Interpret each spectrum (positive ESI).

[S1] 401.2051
**top (over 50%)** 100.1119 [C6H14N+]
**high (20 to 50%)** 202.0496 [C11H8NO3+]; 401.2059 [C22H29N2O5+ (precursor)]
**mid (5 to 20%)** 95.0488 [C6H7O+]; 120.0444; 152.9467; 158.0589 [C10H8NO+]; 170.9574; 186.0556; 230.0795 [C13H12NO3+]; 284.0918 [C16H14NO4+]; 324.9476; 328.1176 [C18H18NO5+ (C4H11N lost)]
**low (up to 5%)** 72.0799; 101.1164; 132.0452; 164.0693; 167.0726; 203.0532; 264.9436; 323.9059; 383.1946
-> Best ion formula, uncertain: C22H29N2O5+. (p = 0.69). Elutes at 4.7 min.
Possible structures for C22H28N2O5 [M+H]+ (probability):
CCN(CC)CCOC(=O)c1ccc(NC(=O)C2C3CC4OC(=O)C2C4C3)cc1 (in silico), p=14%
CCN(CC)CCOC(=O)c1ccc(NC=C2C(=O)C(C)(O)C(=O)C=C2C)cc1, p=8%
something else, p=78%

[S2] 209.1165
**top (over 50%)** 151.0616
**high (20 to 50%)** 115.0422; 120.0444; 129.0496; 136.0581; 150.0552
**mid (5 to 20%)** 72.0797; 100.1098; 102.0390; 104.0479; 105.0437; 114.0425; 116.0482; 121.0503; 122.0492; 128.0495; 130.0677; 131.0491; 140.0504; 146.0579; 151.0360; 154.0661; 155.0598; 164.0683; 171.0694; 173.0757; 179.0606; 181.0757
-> Low-mass fragments fit 72.0797 C4H10N+. No confident formula. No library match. Elutes at 4.7 min.

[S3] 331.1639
**top (over 50%)** 100.1119 [C6H14N+]; 214.0491 [C12H8NO3+]
**high (20 to 50%)** 186.0549 [C11H8NO2+]; 258.0760 [C14H12NO4+ (C4H11N lost)]
**mid (5 to 20%)** 72.0796 [C4H10N+]; 120.0442; 130.0655 [C9H8N+]; 158.0585 [C10H8NO+]; 215.0503; 331.1642 [C18H23N2O4+ (precursor)]
**low (up to 5%)** 104.0504; 142.0660; 146.0623; 164.0702 [C9H10NO2+]; 214.0857 [C13H12NO2+]
-> Tentatively 2-(diethylamino)ethyl 4-(furan-2-carbonylamino)benzoate, CCN(CC)CCOC(=O)c1ccc(NC(=O)c2ccco2)cc1 (C18H22N2O4, [M+H]+). (p = 0.56). Elutes at 4.7 min.
Possible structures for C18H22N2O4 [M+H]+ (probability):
2-(diethylamino)ethyl 4-(furan-2-carbonylamino)benzoate, CCN(CC)CCOC(=O)c1ccc(NC(=O)c2ccco2)cc1, p=56%
something else, p=44%

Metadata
Acquired on: ESI-qQTOF Impact II
Run type: medium control
Medium: A1 medium
Project: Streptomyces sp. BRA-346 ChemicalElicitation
